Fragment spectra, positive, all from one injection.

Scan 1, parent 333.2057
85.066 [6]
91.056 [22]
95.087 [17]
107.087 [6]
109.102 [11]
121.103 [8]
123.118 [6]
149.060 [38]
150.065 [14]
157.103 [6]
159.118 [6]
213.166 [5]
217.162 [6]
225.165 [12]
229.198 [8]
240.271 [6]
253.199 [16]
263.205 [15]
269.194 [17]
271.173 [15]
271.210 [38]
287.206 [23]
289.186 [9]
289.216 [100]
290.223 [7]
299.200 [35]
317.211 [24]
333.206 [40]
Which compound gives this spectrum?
Neutral losses: CO2 to 289.216. Peaks explained: 225.165 C17H21+, 149.060 C9H9O2+, 121.103 C9H13+, 109.102 C8H13+, 91.056 C7H7+, 85.066 C5H9O+. Ion C20H29O4+, likely [M+H]+ of C20H28O4; structure open. It comes off at 5.2 min.

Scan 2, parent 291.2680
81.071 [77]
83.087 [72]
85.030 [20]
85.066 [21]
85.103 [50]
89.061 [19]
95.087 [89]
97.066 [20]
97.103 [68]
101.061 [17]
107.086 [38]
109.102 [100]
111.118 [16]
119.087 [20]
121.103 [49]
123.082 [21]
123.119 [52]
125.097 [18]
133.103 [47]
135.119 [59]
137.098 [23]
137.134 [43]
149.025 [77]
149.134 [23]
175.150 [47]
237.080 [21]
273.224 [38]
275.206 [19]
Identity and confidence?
Fragments with one fitting formula: 109.102 C8H13+. It comes off at 5.8 min.

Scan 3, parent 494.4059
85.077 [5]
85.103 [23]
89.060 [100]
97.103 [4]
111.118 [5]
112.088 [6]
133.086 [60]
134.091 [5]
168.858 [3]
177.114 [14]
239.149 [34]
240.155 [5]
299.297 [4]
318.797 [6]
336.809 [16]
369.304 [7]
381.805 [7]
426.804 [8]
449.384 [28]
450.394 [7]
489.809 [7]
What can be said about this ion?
Fragments with one fitting formula: 133.086 C6H13O3+, 89.060 C4H9O2+. Possible markers: 133.086 (polyethylene glycol unit), 89.060 (polyethylene glycol unit). It comes off at 6.0 min.

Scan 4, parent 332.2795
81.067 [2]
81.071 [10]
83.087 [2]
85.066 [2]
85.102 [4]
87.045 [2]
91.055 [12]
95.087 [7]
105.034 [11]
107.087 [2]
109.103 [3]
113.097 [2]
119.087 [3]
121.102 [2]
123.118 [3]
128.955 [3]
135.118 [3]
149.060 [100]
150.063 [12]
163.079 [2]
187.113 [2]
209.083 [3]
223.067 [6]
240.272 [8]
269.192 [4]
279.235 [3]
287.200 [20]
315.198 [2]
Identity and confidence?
Tentative composition C18H38NO4+. Another ion of the same compound would help confirm this. It comes off at 5.1 min.

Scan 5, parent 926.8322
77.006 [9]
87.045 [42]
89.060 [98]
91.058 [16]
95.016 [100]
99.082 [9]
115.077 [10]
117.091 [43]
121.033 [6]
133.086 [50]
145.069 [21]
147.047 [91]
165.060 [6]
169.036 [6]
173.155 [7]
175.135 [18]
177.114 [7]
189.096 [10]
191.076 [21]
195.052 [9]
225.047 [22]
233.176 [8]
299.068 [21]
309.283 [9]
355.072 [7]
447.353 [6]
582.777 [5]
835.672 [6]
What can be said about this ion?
Fragments with one fitting formula: 133.086 C6H13O3+, 117.091 C6H13O2+, 89.060 C4H9O2+. Possible markers: 133.086 (polyethylene glycol unit), 89.060 (polyethylene glycol unit). It comes off at 6.2 min.

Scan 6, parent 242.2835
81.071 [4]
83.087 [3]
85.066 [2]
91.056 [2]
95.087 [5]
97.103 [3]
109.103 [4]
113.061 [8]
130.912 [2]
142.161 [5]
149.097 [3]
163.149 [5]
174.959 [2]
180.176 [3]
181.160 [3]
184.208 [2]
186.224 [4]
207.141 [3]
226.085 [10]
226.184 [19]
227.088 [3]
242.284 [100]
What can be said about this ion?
Fragments: 184.208 C12H26N+, 83.087 C6H11+. Tentative composition C16H36N+. It comes off at 4.4 min.

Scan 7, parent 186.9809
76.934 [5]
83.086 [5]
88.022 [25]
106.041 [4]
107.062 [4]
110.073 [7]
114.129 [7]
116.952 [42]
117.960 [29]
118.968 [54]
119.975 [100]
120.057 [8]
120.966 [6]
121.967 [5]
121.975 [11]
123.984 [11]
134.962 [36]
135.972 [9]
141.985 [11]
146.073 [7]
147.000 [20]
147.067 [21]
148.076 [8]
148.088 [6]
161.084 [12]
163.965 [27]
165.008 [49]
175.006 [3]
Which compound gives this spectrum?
No confident match or formula. It comes off at 6.3 min.

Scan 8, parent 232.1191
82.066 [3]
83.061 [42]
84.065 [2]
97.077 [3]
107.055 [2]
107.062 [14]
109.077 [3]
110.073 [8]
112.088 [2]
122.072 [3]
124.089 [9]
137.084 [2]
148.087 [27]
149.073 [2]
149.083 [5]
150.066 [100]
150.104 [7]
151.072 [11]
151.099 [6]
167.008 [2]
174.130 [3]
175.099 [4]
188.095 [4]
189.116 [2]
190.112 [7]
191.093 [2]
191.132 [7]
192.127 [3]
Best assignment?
Tentative composition C11H14N5O+. The call may need more than this one scan. It comes off at 6.0 min.

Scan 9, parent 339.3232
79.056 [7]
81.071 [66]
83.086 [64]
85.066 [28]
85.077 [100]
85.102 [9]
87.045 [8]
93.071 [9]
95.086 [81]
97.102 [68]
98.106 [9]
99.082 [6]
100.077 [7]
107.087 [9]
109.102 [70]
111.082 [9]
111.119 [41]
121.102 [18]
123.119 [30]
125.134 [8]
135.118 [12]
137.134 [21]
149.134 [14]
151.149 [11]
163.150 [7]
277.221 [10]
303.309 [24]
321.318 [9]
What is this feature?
Fragments with one fitting formula: 121.102 C9H13+, 109.102 C8H13+, 97.102 C7H13+, 95.086 C7H11+, 83.086 C6H11+, 81.071 C6H9+. It comes off at 6.0 min.

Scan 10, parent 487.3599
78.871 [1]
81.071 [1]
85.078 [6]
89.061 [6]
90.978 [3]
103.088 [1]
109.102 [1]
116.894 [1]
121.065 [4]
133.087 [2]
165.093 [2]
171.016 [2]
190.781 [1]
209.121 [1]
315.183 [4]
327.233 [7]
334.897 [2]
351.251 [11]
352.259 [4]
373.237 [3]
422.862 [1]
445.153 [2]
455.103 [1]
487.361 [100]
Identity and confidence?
Ion formula C25H52NaO7+; adduct and structure open. Another ion of the same compound would help confirm this. It comes off at 5.7 min.

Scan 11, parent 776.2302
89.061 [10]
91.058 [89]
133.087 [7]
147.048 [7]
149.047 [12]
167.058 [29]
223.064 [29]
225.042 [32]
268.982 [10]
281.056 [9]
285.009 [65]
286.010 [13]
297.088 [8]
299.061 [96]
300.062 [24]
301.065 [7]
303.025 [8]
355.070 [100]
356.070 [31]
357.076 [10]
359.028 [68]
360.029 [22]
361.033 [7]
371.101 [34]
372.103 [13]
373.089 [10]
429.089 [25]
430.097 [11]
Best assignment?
Likely siloxane background ion. It comes off at 6.4 min.

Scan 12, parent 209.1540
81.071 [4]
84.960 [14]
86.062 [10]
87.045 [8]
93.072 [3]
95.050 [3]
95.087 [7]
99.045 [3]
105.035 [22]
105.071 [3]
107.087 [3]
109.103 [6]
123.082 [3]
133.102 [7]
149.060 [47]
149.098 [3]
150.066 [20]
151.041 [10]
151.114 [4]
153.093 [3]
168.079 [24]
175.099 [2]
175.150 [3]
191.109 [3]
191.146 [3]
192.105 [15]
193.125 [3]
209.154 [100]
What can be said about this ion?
Ion formula C13H21O2+; adduct and structure open. A better scan would help confirm this. Much of the strong signal is not assigned to this ion. It comes off at 4.5 min.

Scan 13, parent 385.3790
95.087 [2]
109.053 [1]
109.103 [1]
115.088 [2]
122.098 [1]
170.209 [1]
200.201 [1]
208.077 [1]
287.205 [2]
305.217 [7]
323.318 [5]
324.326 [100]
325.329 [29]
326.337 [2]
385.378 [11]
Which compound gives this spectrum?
Tentative composition C23H49N2O2+. A better scan would help confirm this. It comes off at 5.0 min.

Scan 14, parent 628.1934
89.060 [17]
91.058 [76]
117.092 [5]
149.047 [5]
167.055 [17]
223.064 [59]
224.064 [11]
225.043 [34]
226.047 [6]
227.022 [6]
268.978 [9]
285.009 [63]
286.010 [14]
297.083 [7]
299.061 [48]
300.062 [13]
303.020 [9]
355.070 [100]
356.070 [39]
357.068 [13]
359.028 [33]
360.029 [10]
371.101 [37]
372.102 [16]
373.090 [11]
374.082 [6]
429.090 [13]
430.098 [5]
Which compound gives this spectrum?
Likely siloxane background ion. It comes off at 5.9 min.

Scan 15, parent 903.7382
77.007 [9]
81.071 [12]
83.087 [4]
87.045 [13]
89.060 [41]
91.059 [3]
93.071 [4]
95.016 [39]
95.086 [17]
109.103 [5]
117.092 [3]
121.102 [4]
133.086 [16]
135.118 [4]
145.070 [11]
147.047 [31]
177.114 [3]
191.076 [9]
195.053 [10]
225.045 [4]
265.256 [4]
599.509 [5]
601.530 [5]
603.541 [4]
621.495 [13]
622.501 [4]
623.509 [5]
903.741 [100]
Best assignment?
Assigned ions: 135.118 C10H15+, 121.102 C9H13+, 117.092 C6H13O2+, 95.086 C7H11+, 93.071 C7H9+, 83.087 C6H11+. Tentative composition C57H100NaO6+. It comes off at 6.1 min.

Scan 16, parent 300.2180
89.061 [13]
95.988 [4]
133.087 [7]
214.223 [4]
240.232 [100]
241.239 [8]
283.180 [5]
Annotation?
Tentative composition C16H30NO4+. A better scan would help confirm this. It comes off at 4.2 min.

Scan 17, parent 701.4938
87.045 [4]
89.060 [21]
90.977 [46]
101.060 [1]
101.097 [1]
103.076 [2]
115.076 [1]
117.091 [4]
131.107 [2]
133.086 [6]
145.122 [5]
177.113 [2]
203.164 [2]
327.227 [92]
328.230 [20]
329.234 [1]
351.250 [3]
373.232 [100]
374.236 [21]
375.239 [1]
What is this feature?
Fragments with one fitting formula: 133.086 C6H13O3+, 89.060 C4H9O2+. Possible markers: 89.060 (polyethylene glycol unit). It comes off at 5.7 min.

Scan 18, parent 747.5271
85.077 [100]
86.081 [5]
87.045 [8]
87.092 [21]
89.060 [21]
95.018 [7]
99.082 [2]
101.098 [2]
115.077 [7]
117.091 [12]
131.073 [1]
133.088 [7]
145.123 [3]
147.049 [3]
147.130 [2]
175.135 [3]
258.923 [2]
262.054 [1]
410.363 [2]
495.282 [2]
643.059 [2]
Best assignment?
Fragments with one fitting formula: 117.091 C6H13O2+, 89.060 C4H9O2+, 87.092 C4H11N2+, 85.077 C4H9N2+. Possible markers: 89.060 (polyethylene glycol unit). It comes off at 6.1 min.

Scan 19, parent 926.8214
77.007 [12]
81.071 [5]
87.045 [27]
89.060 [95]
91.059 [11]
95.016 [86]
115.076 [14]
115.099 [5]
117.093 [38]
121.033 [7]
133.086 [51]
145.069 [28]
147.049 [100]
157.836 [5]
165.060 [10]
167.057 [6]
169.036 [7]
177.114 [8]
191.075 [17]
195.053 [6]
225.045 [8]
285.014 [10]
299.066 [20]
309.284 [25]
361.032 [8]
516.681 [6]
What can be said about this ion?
Fragments with one fitting formula: 167.057 C6H7N4O2+, 133.086 C6H13O3+, 89.060 C4H9O2+. Possible markers: 133.086 (polyethylene glycol unit), 89.060 (polyethylene glycol unit). It comes off at 6.3 min.

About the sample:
Source given for the study: environmental samples
MS platform: Q-Exactive
Preparation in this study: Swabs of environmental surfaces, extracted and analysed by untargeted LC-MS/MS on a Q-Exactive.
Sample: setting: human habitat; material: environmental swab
Data set: MS Human Habitat Group 2
